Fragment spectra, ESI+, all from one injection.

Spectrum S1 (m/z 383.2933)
121.104  0.039; 134.097  0.034; 149.096  0.044 (C10H13O+); 167.107  0.131 (C10H15O2+); 168.109  0.032; 176.107  0.247 (C11H14NO+); 194.118  0.883 (C11H16NO2+); 195.120  0.131; 212.128  1.000 (C11H18NO3+); 213.133  0.115; 254.138  0.162 (C13H20NO4+); 255.145  0.040; 323.253  0.056; 324.252  0.120 (C19H34NO3+ (C2H5NO lost)); 366.260  0.076 (C21H36NO4+ (NH3 lost)); 381.331  0.042; 383.291  0.050 (C21H39N2O4+ precursor)
Assignment: Best ion formula, uncertain: C21H39N2O4+. Eluted at 445 s.

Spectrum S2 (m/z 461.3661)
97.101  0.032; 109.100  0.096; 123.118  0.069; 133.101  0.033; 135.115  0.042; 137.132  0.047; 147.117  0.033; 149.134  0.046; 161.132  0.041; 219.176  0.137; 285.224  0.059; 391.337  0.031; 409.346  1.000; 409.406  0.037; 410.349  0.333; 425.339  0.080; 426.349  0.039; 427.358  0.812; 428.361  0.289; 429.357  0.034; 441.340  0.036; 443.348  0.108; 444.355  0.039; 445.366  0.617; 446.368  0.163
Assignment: Likely formula C29H48O4 ([M+H]+, ion C29H49O4+). Eluted at 453 s.

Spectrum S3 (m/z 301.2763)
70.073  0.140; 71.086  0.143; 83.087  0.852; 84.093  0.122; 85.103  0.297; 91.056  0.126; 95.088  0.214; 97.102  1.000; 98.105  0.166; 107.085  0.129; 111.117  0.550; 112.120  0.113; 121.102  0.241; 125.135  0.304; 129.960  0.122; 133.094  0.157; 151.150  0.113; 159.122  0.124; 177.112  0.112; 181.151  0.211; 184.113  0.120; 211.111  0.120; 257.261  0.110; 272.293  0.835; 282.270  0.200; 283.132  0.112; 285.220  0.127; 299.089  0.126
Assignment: Composition C18H37O3+; not identified further. A better scan would help confirm this. Much of the strong signal is not assigned to this ion. Eluted at 450 s.

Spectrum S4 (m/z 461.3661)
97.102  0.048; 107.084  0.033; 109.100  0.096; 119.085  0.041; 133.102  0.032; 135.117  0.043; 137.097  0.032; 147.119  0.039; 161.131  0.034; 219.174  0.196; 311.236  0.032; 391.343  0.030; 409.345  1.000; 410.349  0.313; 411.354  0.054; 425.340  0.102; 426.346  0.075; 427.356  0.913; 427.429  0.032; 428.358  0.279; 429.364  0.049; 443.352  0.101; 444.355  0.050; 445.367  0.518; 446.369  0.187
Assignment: Likely formula C29H48O4 ([M+H]+, ion C29H49O4+). Eluted at 451 s.

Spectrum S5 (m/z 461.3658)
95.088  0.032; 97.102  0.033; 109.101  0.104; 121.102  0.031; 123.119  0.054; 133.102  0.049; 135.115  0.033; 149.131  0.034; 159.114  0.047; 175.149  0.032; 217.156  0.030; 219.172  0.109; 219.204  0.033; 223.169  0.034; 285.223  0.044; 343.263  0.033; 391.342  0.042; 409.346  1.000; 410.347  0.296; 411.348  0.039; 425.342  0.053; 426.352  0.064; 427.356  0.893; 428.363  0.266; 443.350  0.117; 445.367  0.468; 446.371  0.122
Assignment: Likely formula C29H48O4 ([M+H]+, ion C29H49O4+). Eluted at 452 s.

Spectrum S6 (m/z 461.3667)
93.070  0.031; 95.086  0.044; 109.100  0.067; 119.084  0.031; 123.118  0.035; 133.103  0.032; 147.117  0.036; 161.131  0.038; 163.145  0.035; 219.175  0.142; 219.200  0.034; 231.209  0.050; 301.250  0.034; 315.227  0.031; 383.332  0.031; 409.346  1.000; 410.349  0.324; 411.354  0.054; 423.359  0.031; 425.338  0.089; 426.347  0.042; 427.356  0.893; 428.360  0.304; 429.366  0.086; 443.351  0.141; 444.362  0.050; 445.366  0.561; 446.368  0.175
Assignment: Likely formula C29H48O4 ([M+H]+, ion C29H49O4+). Eluted at 453 s.

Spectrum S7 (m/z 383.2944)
121.102  0.059; 166.123  0.030; 167.108  0.163 (C10H15O2+); 176.107  0.253 (C11H14NO+); 177.106  0.047; 194.118  0.968 (C11H16NO2+); 195.122  0.124; 212.128  1.000 (C11H18NO3+); 213.129  0.166; 254.137  0.176 (C13H20NO4+); 323.254  0.125; 324.255  0.120 (C19H34NO3+ (C2H5NO lost)); 325.257  0.032; 366.269  0.078; 383.291  0.079 (C21H39N2O4+ precursor)
Assignment: Best ion formula, uncertain: C21H39N2O4+. Eluted at 445 s.

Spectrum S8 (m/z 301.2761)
71.087  0.098 (C5H11+); 81.071  0.085 (C6H9+); 83.085  0.667 (C6H11+); 84.091  0.079; 85.101  0.194 (C6H13+); 88.041  0.062; 96.984  0.058; 97.102  1.000 (C7H13+); 97.118  0.172; 98.103  0.129; 105.071  0.075 (C8H9+); 111.117  0.441 (C8H15+); 122.101  0.062; 126.129  0.060; 133.062  0.062; 133.985  0.060; 139.144  0.095; 163.148  0.096 (C12H19+); 179.181  0.076; 225.187  0.071; 227.889  0.069; 239.152  0.060; 260.882  0.065; 272.296  0.491; 282.275  0.078; 283.171  0.075; 283.264  0.118 (C18H35O2+ (H2O lost)); 285.228  0.115
Assignment: Best ion formula, uncertain: C18H37O3+. Eluted at 449 s.
Possible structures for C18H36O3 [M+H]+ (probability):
2-hydroxyoctadecanoate, CCCCCCCCCCCCCCCCC(O)C(=O)O: 0.25
other: 0.75

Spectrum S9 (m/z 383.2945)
121.101  0.053; 134.101  0.041; 148.112  0.039; 149.095  0.052 (C10H13O+); 167.107  0.155 (C10H15O2+); 176.108  0.243 (C11H14NO+); 177.111  0.031; 194.118  1.000 (C11H16NO2+); 195.120  0.100; 212.128  0.905 (C11H18NO3+); 213.130  0.117; 254.139  0.180 (C13H20NO4+); 323.254  0.088 (C20H35O3+ (CH4N2O lost)); 324.252  0.179 (C19H34NO3+ (C2H5NO lost)); 325.254  0.038; 366.260  0.064 (C21H36NO4+ (NH3 lost))
Assignment: Best ion formula, uncertain: C21H39N2O4+. Eluted at 444 s.

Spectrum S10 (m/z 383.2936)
148.111  0.033; 149.099  0.033; 167.106  0.137 (C10H15O2+); 176.107  0.164 (C11H14NO+); 194.118  1.000 (C11H16NO2+); 195.121  0.100; 212.128  0.889 (C11H18NO3+); 213.130  0.082; 254.139  0.159 (C13H20NO4+); 255.142  0.039; 323.253  0.055; 324.252  0.136 (C19H34NO3+ (C2H5NO lost)); 366.264  0.071 (C21H36NO4+ (NH3 lost)); 383.291  0.047 (C21H39N2O4+ precursor)
Assignment: Best ion formula, uncertain: C21H39N2O4+. Eluted at 444 s.

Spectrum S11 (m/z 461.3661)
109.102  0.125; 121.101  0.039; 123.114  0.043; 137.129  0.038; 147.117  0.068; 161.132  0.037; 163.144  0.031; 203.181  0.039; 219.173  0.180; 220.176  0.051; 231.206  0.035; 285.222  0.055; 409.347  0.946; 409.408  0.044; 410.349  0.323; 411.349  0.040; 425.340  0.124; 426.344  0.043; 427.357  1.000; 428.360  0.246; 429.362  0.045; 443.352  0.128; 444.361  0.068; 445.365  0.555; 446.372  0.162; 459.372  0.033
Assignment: Likely formula C29H48O4 ([M+H]+, ion C29H49O4+). Eluted at 450 s.

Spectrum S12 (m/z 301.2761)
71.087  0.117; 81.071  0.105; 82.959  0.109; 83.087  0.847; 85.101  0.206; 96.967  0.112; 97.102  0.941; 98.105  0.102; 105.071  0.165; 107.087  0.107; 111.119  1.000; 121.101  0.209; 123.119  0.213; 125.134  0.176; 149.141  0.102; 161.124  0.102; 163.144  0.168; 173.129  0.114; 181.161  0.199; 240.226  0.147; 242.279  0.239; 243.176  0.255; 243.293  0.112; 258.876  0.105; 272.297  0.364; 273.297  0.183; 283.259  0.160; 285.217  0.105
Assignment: Composition C18H37O3+; not identified further. A better scan would help confirm this. Eluted at 451 s.

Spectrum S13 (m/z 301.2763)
70.078  0.097; 71.086  0.091 (C5H11+); 81.071  0.100 (C6H9+); 83.086  1.000 (C6H11+); 85.104  0.243; 95.085  0.072 (C7H11+); 97.102  0.988 (C7H13+); 111.116  0.604 (C8H15+); 114.921  0.078; 115.056  0.091; 121.100  0.118; 125.132  0.136 (C9H17+); 135.081  0.074; 143.143  0.072 (C9H19O+); 152.078  0.078; 163.167  0.078; 219.133  0.133; 235.813  0.089; 241.252  0.122 (C16H33O+ (C2H4O2 lost)); 242.295  0.114; 243.172  0.118; 248.251  0.080; 265.217  0.116; 272.293  0.092; 273.298  0.145; 282.269  0.092; 283.274  0.131; 285.227  0.305
Assignment: Best ion formula, uncertain: C18H37O3+. Eluted at 449 s.
Possible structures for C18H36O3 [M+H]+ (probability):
2-hydroxyoctadecanoate, CCCCCCCCCCCCCCCCC(O)C(=O)O: 0.13
other: 0.87

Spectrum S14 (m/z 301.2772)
71.089  0.216; 81.073  0.108; 83.085  0.229 (C6H11+); 84.104  0.088; 85.104  0.150; 88.981  0.088; 89.056  0.062; 97.101  1.000 (C7H13+); 99.043  0.056 (C5H7O2+); 109.065  0.063 (C7H9O+); 109.100  0.062 (C8H13+); 111.116  0.234 (C8H15+); 173.123  0.049; 173.964  0.048; 178.166  0.054; 178.952  0.061; 181.155  0.060; 194.167  0.050; 195.171  0.057; 240.141  0.067; 241.256  0.065; 255.236  0.062; 267.262  0.051; 272.295  0.202; 273.301  0.057; 283.272  0.190; 284.303  0.067; 285.221  0.417
Assignment: Composition C18H37O3+; not identified further. A better scan would help confirm this. Eluted at 448 s.
Possible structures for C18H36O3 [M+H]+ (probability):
2-hydroxyoctadecanoate, CCCCCCCCCCCCCCCCC(O)C(=O)O: 0.22
3-hydroxyoctadecanoate, CCCCCCCCCCCCCCCC(O)CC(=O)O: 0.04
other: 0.74

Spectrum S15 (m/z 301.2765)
74.023  0.120; 83.086  0.578 (C6H11+); 85.101  0.299 (C6H13+); 86.106  0.153; 89.060  0.339; 97.102  0.960 (C7H13+); 109.104  0.207; 111.069  0.125; 111.115  1.000 (C8H15+); 123.113  0.337; 132.842  0.126; 133.064  0.125; 133.108  0.255; 139.149  0.126 (C10H19+); 145.025  0.139; 147.117  0.303; 153.085  0.116; 163.153  0.197; 181.156  0.137; 191.116  0.125; 241.189  0.169; 241.238  0.137; 243.173  0.165; 257.222  0.130; 272.292  0.193; 273.303  0.225; 283.172  0.247; 283.266  0.420 (C18H35O2+ (H2O lost))
Assignment: Best ion formula, uncertain: C18H37O3+. Eluted at 448 s.
Possible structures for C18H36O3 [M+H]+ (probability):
2-hydroxyoctadecanoate, CCCCCCCCCCCCCCCCC(O)C(=O)O: 0.25
10-hydroxyhexadecyl acetate, CCCCCCC(O)CCCCCCCCCOC(C)=O: 0.04
other: 0.71

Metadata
Organism: Euphorbia hyssopifolia
Mass spectrometer: Maxis II q-TOF
Preparation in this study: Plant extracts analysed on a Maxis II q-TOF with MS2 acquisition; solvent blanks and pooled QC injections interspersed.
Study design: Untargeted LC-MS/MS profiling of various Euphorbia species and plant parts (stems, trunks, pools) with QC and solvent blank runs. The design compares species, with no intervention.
Material: stem
Project: Various plant parts
